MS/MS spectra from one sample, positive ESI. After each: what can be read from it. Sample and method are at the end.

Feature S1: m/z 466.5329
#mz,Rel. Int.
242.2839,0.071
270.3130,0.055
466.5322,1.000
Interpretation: The ion is C32H68N+. This scan alone may not settle the call. tR 11.5 min.
Peak assignments: 466.5322 = C32H68N+ (precursor); 270.3130 = C18H40N+ (C14H28 lost); 242.2839 = C16H36N+

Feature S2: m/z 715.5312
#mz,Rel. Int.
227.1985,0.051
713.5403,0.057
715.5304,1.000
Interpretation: The ion is C38H76NaO10+. Another ion of the same compound would help confirm this. tR 11.9 min.

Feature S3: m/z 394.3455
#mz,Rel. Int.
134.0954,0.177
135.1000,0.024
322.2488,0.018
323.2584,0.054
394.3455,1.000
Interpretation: Likely DODPA, CC(C)(C)CC(C)(C)c1ccc(Nc2ccc(C(C)(C)CC(C)(C)C)cc2)cc1 (C28H43N, [M+H]+). Likely class: Benzene and substituted derivatives. tR 11.9 min.
Peak assignments: 394.3455 = C28H44N+ (precursor); 134.0954 = C9H12N+
Structure candidates for C28H43N [M+H]+, most likely first: DODPA, CC(C)(C)CC(C)(C)c1ccc(Nc2ccc(C(C)(C)CC(C)(C)C)cc2)cc1 (71%); CCCCCC(C)(C)c1ccc(Nc2ccc(C(C)(C)CCCCC)cc2)cc1 (12%); CCC(C)(C)C(C)(C)c1ccc(Nc2ccc(C(C)(C)C(C)(C)CC)cc2)cc1 (4%); not listed (13%)

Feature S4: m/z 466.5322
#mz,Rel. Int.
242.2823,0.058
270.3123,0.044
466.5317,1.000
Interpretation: The ion is C32H68N+. Likely class: Organonitrogen compounds. This scan alone may not settle the call. tR 11.5 min.
Peak assignments: 466.5317 = C32H68N+ (precursor); 270.3123 = C18H40N+ (C14H28 lost); 242.2823 = C16H36N+

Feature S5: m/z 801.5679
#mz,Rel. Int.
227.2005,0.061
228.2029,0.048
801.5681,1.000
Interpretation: [M+Na]+ of C42H82O12; a weak lead is CCCCCCCCCCCC(=O)OCCOCCOCCOCCOCCOCCOCCOCCOCCOC(=O)CCCCCCCCCCC or something close to it. Another ion of the same compound would help confirm this. tR 12.0 min.
Peak assignments: 801.5681 = C42H82NaO12+ (precursor); 227.2005 = C14H27O2+

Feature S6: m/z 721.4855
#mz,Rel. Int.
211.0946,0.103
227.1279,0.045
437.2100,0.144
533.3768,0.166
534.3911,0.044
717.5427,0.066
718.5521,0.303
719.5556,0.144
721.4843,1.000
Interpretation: Ion formula probably C39H70NaO10+. This scan alone may not settle the call. tR 11.5 min.

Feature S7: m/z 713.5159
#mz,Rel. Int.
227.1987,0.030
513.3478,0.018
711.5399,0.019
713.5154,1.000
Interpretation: Ion formula probably C38H74NaO10+. Another ion of the same compound would help confirm this. tR 12.1 min.

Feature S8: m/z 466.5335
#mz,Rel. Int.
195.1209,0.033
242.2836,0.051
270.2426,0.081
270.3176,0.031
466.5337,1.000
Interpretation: Ion formula probably C32H68N+. tR 11.4 min.

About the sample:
Species named by the depositors: Homo sapiens
Instrument: maXis
Material: child mattress dust
Health: no asthma
Project: Mattress Dust
Tags: asthma
